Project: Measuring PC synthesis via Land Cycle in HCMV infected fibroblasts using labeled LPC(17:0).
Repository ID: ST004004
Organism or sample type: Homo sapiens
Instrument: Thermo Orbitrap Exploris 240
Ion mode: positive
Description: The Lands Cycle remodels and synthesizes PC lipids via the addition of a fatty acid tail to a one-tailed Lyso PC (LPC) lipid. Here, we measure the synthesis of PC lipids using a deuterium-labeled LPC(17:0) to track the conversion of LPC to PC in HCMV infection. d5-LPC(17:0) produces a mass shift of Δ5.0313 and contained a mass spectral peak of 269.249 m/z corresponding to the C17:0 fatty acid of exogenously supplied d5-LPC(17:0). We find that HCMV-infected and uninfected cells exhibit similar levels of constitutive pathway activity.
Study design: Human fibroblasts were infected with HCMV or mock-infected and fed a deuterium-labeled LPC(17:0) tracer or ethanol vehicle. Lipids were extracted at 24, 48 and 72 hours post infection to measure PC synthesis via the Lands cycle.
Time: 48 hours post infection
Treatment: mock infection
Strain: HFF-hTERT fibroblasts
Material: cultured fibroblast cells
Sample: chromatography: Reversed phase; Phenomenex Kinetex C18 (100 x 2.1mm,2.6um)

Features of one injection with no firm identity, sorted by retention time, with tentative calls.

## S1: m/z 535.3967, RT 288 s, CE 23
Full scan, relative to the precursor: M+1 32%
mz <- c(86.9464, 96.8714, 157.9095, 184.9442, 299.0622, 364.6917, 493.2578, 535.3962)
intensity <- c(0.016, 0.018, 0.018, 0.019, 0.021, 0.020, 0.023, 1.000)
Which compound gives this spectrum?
Best ion formula, uncertain: C30H56NaO6+. This ion alone may not settle the call.

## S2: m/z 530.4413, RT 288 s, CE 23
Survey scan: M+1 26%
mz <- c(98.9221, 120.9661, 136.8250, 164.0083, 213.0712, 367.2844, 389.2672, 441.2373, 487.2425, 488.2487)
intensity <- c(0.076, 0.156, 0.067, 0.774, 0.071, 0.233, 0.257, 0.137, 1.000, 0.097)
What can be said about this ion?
Best ion formula, uncertain: C30H60NO6+. A better scan would help confirm this. Much of the strong signal is not assigned to this ion.

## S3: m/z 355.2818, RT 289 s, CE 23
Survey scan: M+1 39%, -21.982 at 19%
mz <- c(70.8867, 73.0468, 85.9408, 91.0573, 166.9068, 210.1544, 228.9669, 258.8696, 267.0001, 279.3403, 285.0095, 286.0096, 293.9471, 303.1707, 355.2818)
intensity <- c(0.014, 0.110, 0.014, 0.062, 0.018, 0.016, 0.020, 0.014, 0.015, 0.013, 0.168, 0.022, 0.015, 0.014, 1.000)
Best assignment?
Reads as siloxane background ion. Confidence 0.95.

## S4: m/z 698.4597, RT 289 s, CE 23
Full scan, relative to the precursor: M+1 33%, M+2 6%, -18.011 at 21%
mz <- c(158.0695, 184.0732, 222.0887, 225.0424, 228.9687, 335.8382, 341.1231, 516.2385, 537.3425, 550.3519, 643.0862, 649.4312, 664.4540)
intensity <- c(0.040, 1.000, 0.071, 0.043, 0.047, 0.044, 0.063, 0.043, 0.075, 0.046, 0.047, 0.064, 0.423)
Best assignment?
Ranked ion formulas (unconfirmed): C34H69NO11P+ 0.77; C39H65NNaO8+ 0.23. If C34H69NO11P+: fragment formulas: 550.3519 C27H53NO8P+, 341.1231 C16H21O8+, 222.0887 C8H17NO4P+, 184.0732 C5H15NO4P+.

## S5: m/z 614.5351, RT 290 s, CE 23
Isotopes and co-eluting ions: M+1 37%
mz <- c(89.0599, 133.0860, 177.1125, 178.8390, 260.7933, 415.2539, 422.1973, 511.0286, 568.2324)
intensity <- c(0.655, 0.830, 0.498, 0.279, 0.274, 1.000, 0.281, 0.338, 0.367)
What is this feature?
Best ion formula, uncertain: C36H72NO6+. Much of the strong signal is not assigned to this ion.

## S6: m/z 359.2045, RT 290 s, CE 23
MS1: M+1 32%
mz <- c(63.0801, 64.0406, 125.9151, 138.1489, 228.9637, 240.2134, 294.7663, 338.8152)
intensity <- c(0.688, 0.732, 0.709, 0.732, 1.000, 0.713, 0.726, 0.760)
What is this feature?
Best ion formula, uncertain: C21H28NO4+. What was isolated is the M+1 isotope of that ion.

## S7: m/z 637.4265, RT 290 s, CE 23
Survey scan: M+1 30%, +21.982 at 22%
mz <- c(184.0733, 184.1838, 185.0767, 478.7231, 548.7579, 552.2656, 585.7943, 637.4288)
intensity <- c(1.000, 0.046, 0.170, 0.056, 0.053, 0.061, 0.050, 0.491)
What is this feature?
Best ion formula, uncertain: C32H63NO9P+. What was isolated is the M+1 isotope of that ion. Confidence 0.72.

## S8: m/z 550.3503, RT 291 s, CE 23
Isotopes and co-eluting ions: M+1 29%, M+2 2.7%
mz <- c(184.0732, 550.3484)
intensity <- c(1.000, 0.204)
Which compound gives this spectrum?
A weak lead: PC 19:1, C27H52NO8P, [M+H]+. A better scan would help confirm this. Confidence 0.67.
Annotated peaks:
  550.3484 C27H53NO8P+ precursor
  184.0732 C5H15NO4P+

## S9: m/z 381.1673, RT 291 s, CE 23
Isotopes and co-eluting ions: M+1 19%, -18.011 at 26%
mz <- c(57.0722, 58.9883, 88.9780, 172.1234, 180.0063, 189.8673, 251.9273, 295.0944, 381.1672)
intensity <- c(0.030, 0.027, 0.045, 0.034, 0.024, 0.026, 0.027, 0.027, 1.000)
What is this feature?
Best ion formula, uncertain: C21H26NaO5+. This ion alone may not settle the call.

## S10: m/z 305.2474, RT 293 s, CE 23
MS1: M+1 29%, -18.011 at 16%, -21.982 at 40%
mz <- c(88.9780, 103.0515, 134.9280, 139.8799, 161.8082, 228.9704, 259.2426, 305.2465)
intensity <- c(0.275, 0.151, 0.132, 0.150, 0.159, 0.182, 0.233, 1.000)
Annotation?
Best ion formula, uncertain: C20H33O2+.

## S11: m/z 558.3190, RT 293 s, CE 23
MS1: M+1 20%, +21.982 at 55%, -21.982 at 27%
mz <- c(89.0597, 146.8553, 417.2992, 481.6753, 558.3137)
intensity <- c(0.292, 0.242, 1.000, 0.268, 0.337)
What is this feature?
Best ion formula, uncertain: C28H49NO8P+. Class: Glycerophospholipids. Confidence 0.70.
Annotated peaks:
  558.3137 C28H49NO8P+ precursor
  417.2992 C26H41O4+

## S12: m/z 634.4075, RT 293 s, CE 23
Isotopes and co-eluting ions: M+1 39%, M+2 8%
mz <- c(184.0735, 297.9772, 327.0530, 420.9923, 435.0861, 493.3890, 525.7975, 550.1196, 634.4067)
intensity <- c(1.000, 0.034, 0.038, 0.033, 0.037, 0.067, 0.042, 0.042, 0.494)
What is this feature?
Best ion formula, uncertain: C32H61NO9P+. Class: Glycerophospholipids. Confidence 0.74.
Annotated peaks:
  634.4067 C32H61NO9P+ precursor
  493.3890 C30H53O5+
  184.0735 C5H15NO4P+

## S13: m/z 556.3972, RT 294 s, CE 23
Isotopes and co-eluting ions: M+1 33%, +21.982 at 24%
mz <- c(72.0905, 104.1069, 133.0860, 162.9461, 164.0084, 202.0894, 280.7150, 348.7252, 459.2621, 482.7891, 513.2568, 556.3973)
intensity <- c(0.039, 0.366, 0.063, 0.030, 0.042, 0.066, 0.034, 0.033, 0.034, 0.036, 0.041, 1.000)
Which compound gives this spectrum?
No annotation.

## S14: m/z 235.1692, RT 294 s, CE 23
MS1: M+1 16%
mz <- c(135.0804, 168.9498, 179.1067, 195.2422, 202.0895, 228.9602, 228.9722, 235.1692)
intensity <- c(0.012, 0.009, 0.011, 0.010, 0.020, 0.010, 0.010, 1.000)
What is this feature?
Composition C15H23O2+; not identified further. A better scan would help confirm this.

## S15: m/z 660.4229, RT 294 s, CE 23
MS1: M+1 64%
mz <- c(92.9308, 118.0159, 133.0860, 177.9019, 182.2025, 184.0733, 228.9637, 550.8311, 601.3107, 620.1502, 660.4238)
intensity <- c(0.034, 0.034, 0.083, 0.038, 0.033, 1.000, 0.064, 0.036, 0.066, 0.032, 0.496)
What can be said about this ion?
A weak lead: PS O-28:3, C34H62NO9P, [M+H]+. A better scan would help confirm this. Confidence 0.69.
Annotated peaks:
  660.4238 C34H63NO9P+ precursor
  184.0733 C5H15NO4P+

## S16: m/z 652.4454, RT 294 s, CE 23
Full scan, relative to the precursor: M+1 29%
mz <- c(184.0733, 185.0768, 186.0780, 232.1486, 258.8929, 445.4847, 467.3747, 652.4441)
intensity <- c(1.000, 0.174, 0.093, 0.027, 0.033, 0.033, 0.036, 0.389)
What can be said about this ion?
Likely the lipid PS O-27:1 (C33H64NO9P, [M+H]+). What was isolated is the M+2 isotope of that ion. Confidence 0.79.

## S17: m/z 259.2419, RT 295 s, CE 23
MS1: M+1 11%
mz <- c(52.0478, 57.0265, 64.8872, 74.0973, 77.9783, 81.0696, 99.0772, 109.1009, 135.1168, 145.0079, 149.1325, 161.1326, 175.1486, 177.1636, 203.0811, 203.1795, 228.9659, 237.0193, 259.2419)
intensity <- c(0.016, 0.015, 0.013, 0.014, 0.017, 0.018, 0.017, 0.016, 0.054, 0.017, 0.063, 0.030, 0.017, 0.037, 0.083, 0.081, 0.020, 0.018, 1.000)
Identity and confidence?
Composition C19H31+; not identified further. Confidence 1.00.
Annotated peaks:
  259.2419 C19H31+ precursor
  203.1795 C15H23+ (C4H8 lost)
  177.1636 C13H21+ (C6H10 lost)
  175.1486 C13H19+ (C6H12 lost)
  161.1326 C12H17+ (C7H14 lost)
  149.1325 C11H17+
  135.1168 C10H15+
  109.1009 C8H13+
  81.0696 C6H9+

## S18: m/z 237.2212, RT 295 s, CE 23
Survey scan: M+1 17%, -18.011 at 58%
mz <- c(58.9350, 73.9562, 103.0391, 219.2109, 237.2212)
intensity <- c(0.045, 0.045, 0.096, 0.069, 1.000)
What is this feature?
Best ion formula, uncertain: C16H29O+.

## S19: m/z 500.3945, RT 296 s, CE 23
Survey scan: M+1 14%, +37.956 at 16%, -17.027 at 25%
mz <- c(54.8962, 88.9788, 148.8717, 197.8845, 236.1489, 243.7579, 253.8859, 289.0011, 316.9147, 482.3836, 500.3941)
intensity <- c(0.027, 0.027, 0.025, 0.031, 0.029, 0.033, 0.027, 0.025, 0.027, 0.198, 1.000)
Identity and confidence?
Best ion formula, uncertain: C28H54NO6+. Confidence 0.73.
Annotated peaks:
  500.3941 C28H54NO6+ precursor
  482.3836 C28H52NO5+ (H2O lost)
  236.1489 C10H22NO5+
